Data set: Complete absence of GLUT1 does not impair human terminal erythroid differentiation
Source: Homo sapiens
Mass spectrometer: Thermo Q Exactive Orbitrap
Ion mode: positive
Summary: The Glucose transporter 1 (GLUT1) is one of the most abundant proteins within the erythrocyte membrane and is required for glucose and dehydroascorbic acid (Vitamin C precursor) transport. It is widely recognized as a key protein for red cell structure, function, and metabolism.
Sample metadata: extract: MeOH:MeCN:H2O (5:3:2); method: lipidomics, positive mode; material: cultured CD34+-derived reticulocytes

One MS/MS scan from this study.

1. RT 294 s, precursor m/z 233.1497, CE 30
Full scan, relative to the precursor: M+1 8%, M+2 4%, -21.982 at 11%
strong (>30%): 130.0863 [C6H12NO2+]
medium (5-30%): 233.1499 [C10H21N2O4+ precursor] 113.0836
weak (<5%): 148.1431 63.0148 62.9825
Interpretation: Tentative composition C10H21N2O4+. Likely class: Carboxylic acids and derivatives.
